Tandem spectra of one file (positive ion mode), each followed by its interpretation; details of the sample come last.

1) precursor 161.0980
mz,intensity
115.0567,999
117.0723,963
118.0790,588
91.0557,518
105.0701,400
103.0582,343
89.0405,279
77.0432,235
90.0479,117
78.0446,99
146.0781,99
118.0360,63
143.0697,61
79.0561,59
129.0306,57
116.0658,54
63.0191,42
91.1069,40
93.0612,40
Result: Precursor loses C2H6O to 115.0567. By mass alone: 105.0701 C8H9+. Eluted at 9.3 min.

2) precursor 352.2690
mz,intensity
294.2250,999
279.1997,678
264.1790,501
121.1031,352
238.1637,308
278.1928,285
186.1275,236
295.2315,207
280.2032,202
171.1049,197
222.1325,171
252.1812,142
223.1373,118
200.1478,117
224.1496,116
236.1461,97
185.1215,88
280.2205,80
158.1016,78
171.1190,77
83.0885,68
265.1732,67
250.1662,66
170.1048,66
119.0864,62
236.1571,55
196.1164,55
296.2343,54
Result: By mass alone: 119.0864 C9H11+. Eluted at 9.5 min.

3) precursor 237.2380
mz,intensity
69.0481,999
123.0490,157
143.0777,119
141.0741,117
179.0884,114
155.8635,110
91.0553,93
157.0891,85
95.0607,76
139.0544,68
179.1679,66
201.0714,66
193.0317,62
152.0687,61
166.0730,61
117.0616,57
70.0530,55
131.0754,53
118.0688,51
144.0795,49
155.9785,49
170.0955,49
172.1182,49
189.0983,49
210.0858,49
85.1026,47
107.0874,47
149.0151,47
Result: Not annotated. Eluted at 9.6 min.

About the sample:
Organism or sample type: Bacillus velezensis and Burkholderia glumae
Acquired on: Xevo G2 Q-Tof
Preparation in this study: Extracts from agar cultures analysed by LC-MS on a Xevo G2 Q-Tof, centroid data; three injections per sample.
Setting: co-culture zone, pathogen side
Treatment: co-culture with B. glumae
Project: Cocultivos B. velezensis contra patogenos B. glumae, G. graminis y R. solani
